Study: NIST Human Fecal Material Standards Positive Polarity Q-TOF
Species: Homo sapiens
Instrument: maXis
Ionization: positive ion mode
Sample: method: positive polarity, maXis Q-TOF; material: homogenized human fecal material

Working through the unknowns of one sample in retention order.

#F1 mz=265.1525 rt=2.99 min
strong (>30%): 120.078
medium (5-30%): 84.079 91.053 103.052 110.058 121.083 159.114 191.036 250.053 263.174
Ion formula C14H21N2O3+; adduct and structure open. A better scan would help confirm this.

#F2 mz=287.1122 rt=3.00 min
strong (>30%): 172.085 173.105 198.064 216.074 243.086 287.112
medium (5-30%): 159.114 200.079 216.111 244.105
Likely 10-(2-hydroxyethyl)-7,8-dimethylbenzo[g]pteridine-2,4-dione, Cc1cc2nc3c(=O)[nH]c(=O)nc-3n(CCO)c2cc1C (C14H14N4O3, [M+H]+).
Candidates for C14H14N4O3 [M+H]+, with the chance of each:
  10-(2-hydroxyethyl)-7,8-dimethylbenzo[g]pteridine-2,4-dione, Cc1cc2nc3c(=O)[nH]c(=O)nc-3n(CCO)c2cc1C: 0.75
  none of these: 0.25
Peaks:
  m/z 159.114 C12H15+
  m/z 172.085 C10H10N3+
  m/z 173.105 C11H13N2+
  m/z 198.064 C11H8N3O+ loss of C3H7NO2
  m/z 200.079 C11H10N3O+ loss of C3H5NO2
  m/z 216.074 C11H10N3O2+ loss of C3H5NO
  m/z 216.111 C12H14N3O+ loss of C2HNO2
  m/z 243.086 C12H11N4O2+ loss of C2H4O
  m/z 244.105 C13H14N3O2+ loss of HNCO
  m/z 287.112 precursor

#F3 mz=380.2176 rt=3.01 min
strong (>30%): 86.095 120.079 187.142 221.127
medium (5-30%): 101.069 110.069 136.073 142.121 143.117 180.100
[M+H]+ of C19H29N3O5; a weak lead is Thr-Leu-Phe, CC(C)CC(NC(=O)C(N)C(C)O)C(=O)NC(Cc1ccccc1)C(=O)O or something close to it.
Candidates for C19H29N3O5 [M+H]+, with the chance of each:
  Thr-Leu-Phe, CC(C)CC(NC(=O)C(N)C(C)O)C(=O)NC(Cc1ccccc1)C(=O)O: 0.09
  Thr-Phe-Leu, CC(C)CC(NC(=O)C(Cc1ccccc1)NC(=O)C(N)C(C)O)C(=O)O: 0.06
  Thr-Phe-Ile, CCC(C)C(NC(=O)C(Cc1ccccc1)NC(=O)C(N)C(C)O)C(=O)O: 0.04
  Thr-Ile-Phe, CCC(C)C(NC(=O)C(N)C(C)O)C(=O)NC(Cc1ccccc1)C(=O)O: 0.04
  none of these: 0.77
Peaks:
  m/z 86.095 C5H12N+
  m/z 101.069 C4H9N2O+
  m/z 136.073 C8H10NO+
  m/z 142.121 C8H16NO+
  m/z 143.117 C7H15N2O+
  m/z 180.100 C10H14NO2+
  m/z 187.142 C9H19N2O2+
  m/z 221.127 C12H17N2O2+

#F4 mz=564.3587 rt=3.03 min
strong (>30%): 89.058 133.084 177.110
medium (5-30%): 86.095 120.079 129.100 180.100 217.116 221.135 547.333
Likely dodecaethylene glycol, OCCOCCOCCOCCOCCOCCOCCOCCOCCOCCOCCOCCO (C24H50O13, [M+NH4]+).
Candidates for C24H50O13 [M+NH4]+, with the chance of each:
  dodecaethylene glycol, OCCOCCOCCOCCOCCOCCOCCOCCOCCOCCOCCOCCO: 0.79
  none of these: 0.21
Peaks:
  m/z 89.058 C4H9O2+
  m/z 133.084 C6H13O3+
  m/z 177.110 C8H17O4+
  m/z 180.100 C10H14NO2+
  m/z 221.135 C10H21O5+

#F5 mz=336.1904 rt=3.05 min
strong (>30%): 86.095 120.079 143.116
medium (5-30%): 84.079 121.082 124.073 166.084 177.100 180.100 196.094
[M+H]+ of C17H25N3O4; a weak lead is Gly-Leu-Phe, CC(C)CC(NC(=O)CN)C(=O)NC(Cc1ccccc1)C(=O)O or something close to it.
Candidates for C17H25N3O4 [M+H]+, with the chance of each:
  Gly-Leu-Phe, CC(C)CC(NC(=O)CN)C(=O)NC(Cc1ccccc1)C(=O)O: 0.28
  Gly-Phe-Leu, CC(C)CC(NC(=O)C(Cc1ccccc1)NC(=O)CN)C(=O)O: 0.05
  Gly-Phe-Ile, CCC(C)C(NC(=O)C(Cc1ccccc1)NC(=O)CN)C(=O)O: 0.05
  Gly-Ile-Phe, CCC(C)C(NC(=O)CN)C(=O)NC(Cc1ccccc1)C(=O)O: 0.05
  none of these: 0.57
Peaks:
  m/z 84.079 C5H10N+
  m/z 86.095 C5H12N+
  m/z 143.116 C7H15N2O+
  m/z 166.084 C9H12NO2+
  m/z 177.100 C10H13N2O+
  m/z 180.100 C10H14NO2+
  m/z 196.094 C10H14NO3+

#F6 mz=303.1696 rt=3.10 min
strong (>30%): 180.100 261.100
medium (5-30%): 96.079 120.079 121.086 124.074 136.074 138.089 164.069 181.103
Best ion formula, uncertain: C17H23N2O3+. A better scan would help confirm this.
Peaks:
  m/z 96.079 C6H10N+
  m/z 121.086 C5H13O3+
  m/z 124.074 C7H10NO+
  m/z 136.074 C8H10NO+
  m/z 138.089 C8H12NO+
  m/z 164.069 C9H10NO2+
  m/z 180.100 C10H14NO2+

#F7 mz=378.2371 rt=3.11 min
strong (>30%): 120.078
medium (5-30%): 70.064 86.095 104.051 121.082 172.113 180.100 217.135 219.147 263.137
[M+H]+ of C20H31N3O4; a weak lead is Val-Ile-Phe, CCC(C)C(NC(=O)C(N)C(C)C)C(=O)NC(Cc1ccccc1)C(=O)O or something close to it. Class: Polypeptides. A better scan would help confirm this.
Candidates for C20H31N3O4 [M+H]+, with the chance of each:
  Val-Leu-Phe, CC(C)CC(NC(=O)C(N)C(C)C)C(=O)NC(Cc1ccccc1)C(=O)O: 0.17
  Val-Ile-Phe, CCC(C)C(NC(=O)C(N)C(C)C)C(=O)NC(Cc1ccccc1)C(=O)O: 0.07
  none of these: 0.76
Peaks:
  m/z 70.064 C4H8N+
  m/z 86.095 C5H12N+
  m/z 180.100 C10H14NO2+
  m/z 219.147 C13H19N2O+
  m/z 263.137 C14H19N2O3+

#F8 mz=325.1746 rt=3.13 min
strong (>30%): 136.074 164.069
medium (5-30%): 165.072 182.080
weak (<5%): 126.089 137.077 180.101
Best ion formula, uncertain: C16H25N2O5+. The call may need more than this one scan.
Peaks:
  m/z 126.089 C7H12NO+
  m/z 136.074 C8H10NO+
  m/z 164.069 C9H10NO2+
  m/z 182.080 C9H12NO3+

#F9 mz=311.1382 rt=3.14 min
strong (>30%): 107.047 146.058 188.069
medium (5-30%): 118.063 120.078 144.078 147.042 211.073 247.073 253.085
[M+H]+ of C18H18N2O3; a weak lead is O=C(O)C(Cc1c[nH]c2ccccc12)NCc1ccc(O)cc1 or something close to it.
Candidates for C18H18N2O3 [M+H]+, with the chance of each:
  O=C(O)C(Cc1c[nH]c2ccccc12)NCc1ccc(O)cc1: 0.09
  O=C(O)C(Cc1c[nH]c2ccccc12)NCc1ccccc1O: 0.09
  none of these: 0.82
Peaks:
  m/z 107.047 C7H7O+
  m/z 146.058 C9H8NO+
  m/z 147.042 C9H7O2+
  m/z 188.069 C11H10NO2+
  m/z 211.073 C14H11O2+
  m/z 247.073 C17H11O2+ loss of CH8N2O
  m/z 253.085 C16H13O3+ loss of C2H6N2

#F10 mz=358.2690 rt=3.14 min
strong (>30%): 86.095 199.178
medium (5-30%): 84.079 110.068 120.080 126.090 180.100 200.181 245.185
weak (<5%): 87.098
C18H36N3O4+; most likely C18H35N3O4 as [M+H]+. No structure assigned.
Candidates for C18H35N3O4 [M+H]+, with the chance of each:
  Leu-leu-leu, CC(C)CC(N)C(=O)NC(CC(C)C)C(=O)NC(CC(C)C)C(=O)O: 0.15
  Ile-Ile-Ile, CCC(C)C(N)C(=O)NC(C(=O)NC(C(=O)O)C(C)CC)C(C)CC: 0.04
  none of these: 0.81
Peaks:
  m/z 84.079 C5H10N+
  m/z 86.095 C5H12N+
  m/z 126.090 C7H12NO+
  m/z 180.100 C10H14NO2+
  m/z 199.178 C11H23N2O+
  m/z 245.185 C12H25N2O3+

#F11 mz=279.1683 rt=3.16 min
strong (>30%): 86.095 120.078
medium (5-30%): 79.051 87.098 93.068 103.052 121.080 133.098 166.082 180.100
Ion formula C15H23N2O3+; adduct and structure open. A better scan would help confirm this.

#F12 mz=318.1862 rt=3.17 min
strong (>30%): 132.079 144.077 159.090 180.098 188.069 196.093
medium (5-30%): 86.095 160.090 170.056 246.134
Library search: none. No confident formula. By mass alone: 86.095 C5H12N+.

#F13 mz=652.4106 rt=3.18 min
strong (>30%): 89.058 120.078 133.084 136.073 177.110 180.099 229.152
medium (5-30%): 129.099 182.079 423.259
Best ion formula, uncertain: C28H62NO15+. A better scan would help confirm this.

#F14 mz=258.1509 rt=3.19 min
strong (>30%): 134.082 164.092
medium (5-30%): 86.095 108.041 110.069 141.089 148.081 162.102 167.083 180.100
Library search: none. No confident formula. By mass alone: 86.095 C5H12N+.

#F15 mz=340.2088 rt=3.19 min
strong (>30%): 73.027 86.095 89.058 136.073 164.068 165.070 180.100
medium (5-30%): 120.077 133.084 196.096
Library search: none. No confident formula. By mass alone: 89.058 C4H9O2+, 86.095 C5H12N+, 73.027 C3H5O2+.

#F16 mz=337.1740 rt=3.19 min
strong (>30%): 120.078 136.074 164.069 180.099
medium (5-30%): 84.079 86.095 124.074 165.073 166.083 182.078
Best ion formula, uncertain: C17H25N2O5+. The call may need more than this one scan.
Peaks:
  m/z 84.079 C5H10N+
  m/z 86.095 C5H12N+
  m/z 124.074 C7H10NO+
  m/z 136.074 C8H10NO+
  m/z 164.069 C9H10NO2+
  m/z 166.083 C9H12NO2+
  m/z 182.078 C9H12NO3+

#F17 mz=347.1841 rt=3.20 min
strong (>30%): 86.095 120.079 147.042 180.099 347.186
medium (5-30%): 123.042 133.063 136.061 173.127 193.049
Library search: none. No confident formula. By mass alone: 86.095 C5H12N+.

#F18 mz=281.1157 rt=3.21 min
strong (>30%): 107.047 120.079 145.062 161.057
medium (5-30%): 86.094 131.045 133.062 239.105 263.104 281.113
Ion formula C18H17O3+; adduct and structure open. A better scan would help confirm this.

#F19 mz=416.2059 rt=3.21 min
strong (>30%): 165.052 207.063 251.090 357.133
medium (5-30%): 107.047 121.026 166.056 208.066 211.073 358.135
Best ion formula, uncertain: C23H30NO6+.
Peaks:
  m/z 107.047 C7H7O+
  m/z 165.052 C9H9O3+
  m/z 207.063 C11H11O4+
  m/z 211.073 C14H11O2+
  m/z 251.090 C13H15O5+

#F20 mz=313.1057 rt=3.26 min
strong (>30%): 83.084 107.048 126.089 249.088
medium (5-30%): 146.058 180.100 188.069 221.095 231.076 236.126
Ion formula C18H17O5+; adduct and structure open. A better scan would help confirm this.

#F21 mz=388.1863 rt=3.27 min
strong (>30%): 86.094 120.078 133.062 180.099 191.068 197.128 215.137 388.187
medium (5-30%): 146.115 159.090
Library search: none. No confident formula. By mass alone: 159.090 C10H11N2+, 86.094 C5H12N+.

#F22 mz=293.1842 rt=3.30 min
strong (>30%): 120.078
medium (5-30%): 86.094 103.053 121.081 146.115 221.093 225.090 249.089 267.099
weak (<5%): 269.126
Ion formula C16H25N2O3+; adduct and structure open. A better scan would help confirm this.

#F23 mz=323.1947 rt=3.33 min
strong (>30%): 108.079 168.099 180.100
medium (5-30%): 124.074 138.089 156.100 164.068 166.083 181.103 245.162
Best ion formula, uncertain: C17H27N2O4+.
Peaks:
  m/z 108.079 C7H10N+
  m/z 124.074 C7H10NO+
  m/z 138.089 C8H12NO+
  m/z 156.100 C8H14NO2+
  m/z 164.068 C9H10NO2+
  m/z 168.099 C9H14NO2+
  m/z 180.100 C10H14NO2+
  m/z 245.162 C15H21N2O+ loss of C2H6O3

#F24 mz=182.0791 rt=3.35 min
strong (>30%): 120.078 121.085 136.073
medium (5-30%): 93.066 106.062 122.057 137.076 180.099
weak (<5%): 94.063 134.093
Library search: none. No confident formula. Neutral losses: CH2O2 to 136.073. By mass alone: 121.085 C5H13O3+.

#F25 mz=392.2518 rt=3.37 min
strong (>30%): 86.095 120.078 180.100
medium (5-30%): 121.083 126.089 199.179 233.163
weak (<5%): 181.102 271.119 363.062
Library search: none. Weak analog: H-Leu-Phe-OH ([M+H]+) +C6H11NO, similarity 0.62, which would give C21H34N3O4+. Ranked ion formulas (unconfirmed): C21H34N3O4+, score 0.30. By mass alone: 86.095 C5H12N+.

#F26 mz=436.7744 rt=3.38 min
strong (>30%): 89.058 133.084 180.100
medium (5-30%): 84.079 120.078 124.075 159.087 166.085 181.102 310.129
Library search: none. No confident formula. By mass alone: 124.075 C7H10NO+, 89.058 C4H9O2+, 84.079 C5H10N+.

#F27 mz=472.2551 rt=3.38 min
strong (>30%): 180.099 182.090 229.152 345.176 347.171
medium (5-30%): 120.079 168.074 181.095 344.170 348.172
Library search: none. No confident formula.

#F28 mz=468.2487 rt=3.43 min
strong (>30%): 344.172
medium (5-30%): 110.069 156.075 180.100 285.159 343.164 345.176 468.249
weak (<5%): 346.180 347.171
Best ion formula, uncertain: C26H34N3O5+. The call may need more than this one scan.
Peaks:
  m/z 110.069 C5H8N3+
  m/z 156.075 C6H10N3O2+
  m/z 180.100 C10H14NO2+
  m/z 468.249 precursor

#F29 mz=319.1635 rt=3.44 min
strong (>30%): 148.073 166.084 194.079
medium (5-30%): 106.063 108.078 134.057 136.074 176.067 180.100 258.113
C17H23N2O4+; most likely C17H22N2O4 as [M+H]+. No structure assigned.
Peaks:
  m/z 136.074 C8H10NO+
  m/z 148.073 C9H10NO+
  m/z 166.084 C9H12NO2+
  m/z 176.067 C10H10NO2+
  m/z 180.100 C10H14NO2+
  m/z 194.079 C10H12NO3+

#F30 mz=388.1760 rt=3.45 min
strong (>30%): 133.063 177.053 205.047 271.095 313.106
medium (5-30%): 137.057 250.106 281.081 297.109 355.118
Ion formula C21H26NO6+; adduct and structure open.
Peaks:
  m/z 133.063 C9H9O+
  m/z 137.057 C8H9O2+
  m/z 177.053 C10H9O3+
  m/z 205.047 C11H9O4+
  m/z 250.106 C13H16NO4+
  m/z 271.095 C16H15O4+
  m/z 297.109 C18H17O4+ loss of C3H9NO2

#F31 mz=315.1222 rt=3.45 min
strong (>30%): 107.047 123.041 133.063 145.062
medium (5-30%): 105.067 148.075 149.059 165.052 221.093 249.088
C18H19O5+; most likely C18H18O5 as [M+H]+. No structure assigned.
Candidates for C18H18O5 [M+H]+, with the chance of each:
  5-Hydroxyenterolactone, O=C1OCC(Cc2cccc(O)c2)C1Cc1cc(O)cc(O)c1: 0.21
  4'-Hydroxyenterolactone, O=C1OCC(Cc2ccc(O)c(O)c2)C1Cc1cccc(O)c1: 0.10
  4-Hydroxyenterolactone, O=C1OCC(Cc2cccc(O)c2)C1Cc1ccc(O)c(O)c1: 0.08
  2-Hydroxyenterolactone, O=C1OCC(Cc2cccc(O)c2)C1Cc1cccc(O)c1O: 0.04
  6-Hydroxyenterolactone, O=C1OCC(Cc2cccc(O)c2)C1Cc1cc(O)ccc1O: 0.04
  none of these: 0.53
Peaks:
  m/z 107.047 C7H7O+
  m/z 133.063 C9H9O+
  m/z 145.062 C10H9O+
  m/z 149.059 C9H9O2+
  m/z 165.052 C9H9O3+
  m/z 221.093 C16H13O+ loss of C2H6O4
  m/z 249.088 C17H13O2+ loss of CH6O3

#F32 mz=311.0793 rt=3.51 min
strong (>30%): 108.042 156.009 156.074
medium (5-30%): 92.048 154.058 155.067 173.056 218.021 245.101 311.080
Likely Sulfadimethoxine, COc1cc(NS(=O)(=O)c2ccc(N)cc2)nc(OC)n1 (C12H14N4O4S, [M+H]+).
Candidates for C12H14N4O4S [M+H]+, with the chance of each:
  Sulfadimethoxine, COc1cc(NS(=O)(=O)c2ccc(N)cc2)nc(OC)n1: 0.79
  sulphamoprine, COc1cc(OC)nc(NS(=O)(=O)c2ccc(N)cc2)n1: 0.09
  Sulfadoxine, COc1ncnc(NS(=O)(=O)c2ccc(N)cc2)c1OC: 0.05
  none of these: 0.07
Peaks:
  m/z 92.048 C6H6N+
  m/z 108.042 C4H4N4+•
  m/z 154.058 C6H8N3O2+
  m/z 155.067 C6H9N3O2+•
  m/z 156.009 C6H6NO2S+
  m/z 156.074 C6H10N3O2+
  m/z 173.056 C9H7N3O+•
  m/z 218.021 C6H8N3O4S+ loss of C6H7N
  m/z 245.101 C12H13N4O2+ loss of H2O2S
  m/z 311.080 precursor

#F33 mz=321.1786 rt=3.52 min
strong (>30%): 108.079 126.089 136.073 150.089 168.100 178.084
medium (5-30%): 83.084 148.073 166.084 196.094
C17H25N2O4+; most likely C17H24N2O4 as [M+H]+. No structure assigned. A better scan would help confirm this.
Peaks:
  m/z 83.084 C6H11+
  m/z 108.079 C7H10N+
  m/z 126.089 C7H12NO+
  m/z 136.073 C8H10NO+
  m/z 148.073 C9H10NO+
  m/z 150.089 C9H12NO+
  m/z 166.084 C9H12NO2+
  m/z 168.100 C9H14NO2+
  m/z 178.084 C10H12NO2+
  m/z 196.094 C10H14NO3+

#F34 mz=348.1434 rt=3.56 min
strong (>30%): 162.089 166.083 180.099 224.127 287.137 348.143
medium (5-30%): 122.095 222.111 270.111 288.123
Best ion formula, uncertain: C18H22NO6+.
Peaks:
  m/z 122.095 C8H12N+
  m/z 162.089 C10H12NO+
  m/z 166.083 C9H12NO2+
  m/z 180.099 C10H14NO2+
  m/z 222.111 C12H16NO3+
  m/z 224.127 C12H18NO3+
  m/z 270.111 C16H16NO3+ loss of C2H6O3
  m/z 348.143 precursor
